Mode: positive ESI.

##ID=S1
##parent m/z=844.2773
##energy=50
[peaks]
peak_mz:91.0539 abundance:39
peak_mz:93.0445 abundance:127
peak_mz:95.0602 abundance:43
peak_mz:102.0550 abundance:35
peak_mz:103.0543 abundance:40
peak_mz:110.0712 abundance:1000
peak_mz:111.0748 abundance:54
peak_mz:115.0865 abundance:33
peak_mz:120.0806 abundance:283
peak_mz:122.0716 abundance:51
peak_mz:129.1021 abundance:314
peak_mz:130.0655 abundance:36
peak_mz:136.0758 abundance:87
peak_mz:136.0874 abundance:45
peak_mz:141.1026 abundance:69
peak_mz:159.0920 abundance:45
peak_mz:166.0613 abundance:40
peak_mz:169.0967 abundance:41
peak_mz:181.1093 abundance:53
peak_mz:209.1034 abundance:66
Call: Low-mass fragments fit 141.1026 C7H13N2O+, 136.0758 C8H10NO+, 129.1021 C6H13N2O+, 122.0716 C6H8N3+, 120.0806 C8H10N+, 110.0712 C5H8N3+, 93.0445 C5H5N2+. The spectrum may be mixed. Eluted at 1026 s.

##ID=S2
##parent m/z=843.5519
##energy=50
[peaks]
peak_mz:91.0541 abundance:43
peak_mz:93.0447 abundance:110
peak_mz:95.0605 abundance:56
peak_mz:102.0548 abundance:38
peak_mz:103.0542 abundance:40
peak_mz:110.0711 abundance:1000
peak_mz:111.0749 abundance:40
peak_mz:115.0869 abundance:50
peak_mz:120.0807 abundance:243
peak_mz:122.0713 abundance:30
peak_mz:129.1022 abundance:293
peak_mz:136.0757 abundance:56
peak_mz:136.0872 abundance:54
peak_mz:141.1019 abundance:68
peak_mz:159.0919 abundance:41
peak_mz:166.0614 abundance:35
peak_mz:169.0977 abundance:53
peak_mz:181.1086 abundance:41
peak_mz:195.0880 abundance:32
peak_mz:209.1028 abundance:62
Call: Low-mass fragments fit 141.1019 C7H13N2O+, 136.0872 C7H10N3+, 136.0757 C8H10NO+, 129.1022 C6H13N2O+, 120.0807 C8H10N+, 110.0711 C5H8N3+, 95.0605 C5H7N2+, 93.0447 C5H5N2+. The spectrum may be mixed. Eluted at 1026 s.

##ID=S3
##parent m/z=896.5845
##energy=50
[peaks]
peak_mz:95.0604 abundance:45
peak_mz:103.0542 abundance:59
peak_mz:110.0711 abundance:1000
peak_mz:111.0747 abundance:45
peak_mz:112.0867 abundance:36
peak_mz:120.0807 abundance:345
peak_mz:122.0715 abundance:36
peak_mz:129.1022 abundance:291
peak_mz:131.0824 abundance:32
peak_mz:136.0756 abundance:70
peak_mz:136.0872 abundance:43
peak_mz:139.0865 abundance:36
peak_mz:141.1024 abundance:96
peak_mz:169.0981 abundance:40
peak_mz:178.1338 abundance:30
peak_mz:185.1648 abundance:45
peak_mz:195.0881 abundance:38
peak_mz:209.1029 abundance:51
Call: Low-mass fragments fit 141.1024 C7H13N2O+, 136.0756 C8H10NO+, 129.1022 C6H13N2O+, 120.0807 C8H10N+, 110.0711 C5H8N3+, 103.0542 C8H7+. The spectrum may be mixed. Eluted at 1027 s.

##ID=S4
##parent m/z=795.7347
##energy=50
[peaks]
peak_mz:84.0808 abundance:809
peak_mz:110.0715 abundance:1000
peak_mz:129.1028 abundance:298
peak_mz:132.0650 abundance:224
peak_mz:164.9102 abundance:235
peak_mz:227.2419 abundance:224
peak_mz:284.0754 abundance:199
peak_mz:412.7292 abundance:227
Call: Low-mass fragments fit 132.0650 C5H10NO3+, 110.0715 C5H8N3+, 84.0808 C5H10N+. The spectrum may be mixed. Eluted at 1028 s.

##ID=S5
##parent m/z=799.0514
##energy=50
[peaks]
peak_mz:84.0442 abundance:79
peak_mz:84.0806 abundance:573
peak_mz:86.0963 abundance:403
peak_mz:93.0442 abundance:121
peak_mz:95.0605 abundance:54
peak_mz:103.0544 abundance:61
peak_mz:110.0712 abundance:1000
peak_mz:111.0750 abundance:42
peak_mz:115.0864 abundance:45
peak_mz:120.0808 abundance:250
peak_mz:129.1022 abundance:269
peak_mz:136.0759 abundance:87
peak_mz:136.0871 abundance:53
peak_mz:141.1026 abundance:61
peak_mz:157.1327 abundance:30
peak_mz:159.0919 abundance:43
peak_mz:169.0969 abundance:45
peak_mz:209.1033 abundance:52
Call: Low-mass fragments fit 136.0871 C7H10N3+, 136.0759 C8H10NO+, 129.1022 C6H13N2O+, 120.0808 C8H10N+, 110.0712 C5H8N3+, 103.0544 C8H7+, 95.0605 C5H7N2+, 93.0442 C5H5N2+, 86.0963 C5H12N+, 84.0806 C5H10N+, 84.0442 C4H6NO+. The spectrum may be mixed. Eluted at 1029 s.

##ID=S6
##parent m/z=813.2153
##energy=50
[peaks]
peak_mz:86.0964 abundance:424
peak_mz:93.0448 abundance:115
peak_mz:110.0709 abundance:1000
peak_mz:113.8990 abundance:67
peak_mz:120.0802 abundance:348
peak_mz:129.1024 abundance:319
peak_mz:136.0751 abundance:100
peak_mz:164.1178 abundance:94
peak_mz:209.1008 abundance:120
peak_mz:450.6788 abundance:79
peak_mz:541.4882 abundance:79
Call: Low-mass fragments fit 164.1178 C9H14N3+, 136.0751 C8H10NO+, 129.1024 C6H13N2O+, 110.0709 C5H8N3+, 93.0448 C5H5N2+, 86.0964 C5H12N+. The spectrum may be mixed. Eluted at 1030 s.

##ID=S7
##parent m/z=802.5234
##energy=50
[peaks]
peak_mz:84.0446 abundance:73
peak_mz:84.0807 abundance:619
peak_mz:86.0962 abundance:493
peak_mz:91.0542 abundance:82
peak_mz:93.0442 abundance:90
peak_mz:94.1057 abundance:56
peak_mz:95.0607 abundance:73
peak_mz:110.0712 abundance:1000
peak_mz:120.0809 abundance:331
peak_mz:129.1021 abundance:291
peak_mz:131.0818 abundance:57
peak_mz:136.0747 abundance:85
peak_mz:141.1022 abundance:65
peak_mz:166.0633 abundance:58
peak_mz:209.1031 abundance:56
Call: Low-mass fragments fit 141.1022 C7H13N2O+, 131.0818 C5H11N2O2+, 129.1021 C6H13N2O+, 120.0809 C8H10N+, 110.0712 C5H8N3+, 95.0607 C5H7N2+, 93.0442 C5H5N2+, 91.0542 C7H7+, 86.0962 C5H12N+, 84.0807 C5H10N+, 84.0446 C4H6NO+. The spectrum may be mixed. Eluted at 1031 s.

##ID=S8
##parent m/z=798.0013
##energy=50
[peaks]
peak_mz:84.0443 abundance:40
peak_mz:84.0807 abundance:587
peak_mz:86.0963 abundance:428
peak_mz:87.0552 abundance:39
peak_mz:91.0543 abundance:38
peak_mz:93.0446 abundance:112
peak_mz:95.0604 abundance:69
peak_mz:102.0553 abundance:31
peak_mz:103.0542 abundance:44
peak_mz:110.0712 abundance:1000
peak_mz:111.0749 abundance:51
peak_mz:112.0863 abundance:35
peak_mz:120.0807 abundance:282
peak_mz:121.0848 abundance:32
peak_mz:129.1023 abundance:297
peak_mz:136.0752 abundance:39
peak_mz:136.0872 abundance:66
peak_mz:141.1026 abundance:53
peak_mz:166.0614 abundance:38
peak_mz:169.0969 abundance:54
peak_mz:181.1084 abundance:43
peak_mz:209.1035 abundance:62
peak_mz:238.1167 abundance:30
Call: Low-mass fragments fit 169.0969 C8H13N2O2+, 141.1026 C7H13N2O+, 136.0872 C7H10N3+, 129.1023 C6H13N2O+, 120.0807 C8H10N+, 110.0712 C5H8N3+, 95.0604 C5H7N2+, 93.0446 C5H5N2+, 86.0963 C5H12N+, 84.0807 C5H10N+. The spectrum may be mixed. Eluted at 1031 s.

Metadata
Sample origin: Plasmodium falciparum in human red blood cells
Mass spectrometer: Thermo Orbitrap Exploris 240
Time: 12 h
Dose: 41 µM
Strain: PfD7-GFP
Material: red blood cells
Health: infected
This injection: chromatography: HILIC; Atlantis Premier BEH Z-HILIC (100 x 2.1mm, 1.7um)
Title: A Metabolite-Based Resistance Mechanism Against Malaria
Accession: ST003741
